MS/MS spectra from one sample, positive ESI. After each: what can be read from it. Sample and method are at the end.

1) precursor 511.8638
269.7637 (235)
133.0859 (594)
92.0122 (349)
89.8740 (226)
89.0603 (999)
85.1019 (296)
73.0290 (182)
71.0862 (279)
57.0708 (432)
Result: Fragments with one fitting formula: 133.0859 C6H13O3+, 89.0603 C4H9O2+, 85.1019 C6H13+, 73.0290 C3H5O2+, 71.0862 C5H11+. Commonly read as 133.0859 (polyethylene glycol unit), 89.0603 (polyethylene glycol unit), though other structures fit. No confident formula. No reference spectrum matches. RT 2637 s.

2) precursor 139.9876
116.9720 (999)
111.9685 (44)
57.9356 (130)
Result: Likely inorganic or metal-containing ion. Estimated probability 0.80. RT 2908 s.

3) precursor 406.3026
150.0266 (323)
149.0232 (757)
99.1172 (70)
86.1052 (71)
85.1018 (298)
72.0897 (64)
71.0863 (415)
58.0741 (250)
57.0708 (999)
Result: Tentatively 2-O-(7-methyloctyl) 1-O-octyl benzene-1,2-dicarboxylate, CCCCCCCCOC(=O)c1ccccc1C(=O)OCCCCCCC(C)C or a related isomer (C25H40O4, [M+H]+). What was isolated is the M+1 isotope of that ion. Estimated probability 0.50. RT 2955 s.

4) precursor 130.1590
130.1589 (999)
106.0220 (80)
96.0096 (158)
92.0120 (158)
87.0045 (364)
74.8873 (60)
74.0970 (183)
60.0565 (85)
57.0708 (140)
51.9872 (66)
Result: Tentative composition C8H20N+. RT 2959 s.

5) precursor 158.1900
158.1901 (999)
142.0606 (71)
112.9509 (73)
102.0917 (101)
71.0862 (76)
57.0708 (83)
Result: Ion formula C10H24N+; adduct and structure open. RT 3215 s.

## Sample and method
Mass spectrometer: Q Exactive
Study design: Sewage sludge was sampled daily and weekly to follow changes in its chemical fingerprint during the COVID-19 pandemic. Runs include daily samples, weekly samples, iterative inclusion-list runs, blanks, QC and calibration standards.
Sample metadata: material: sewage sludge; method: iterative inclusion list acquisition
Study: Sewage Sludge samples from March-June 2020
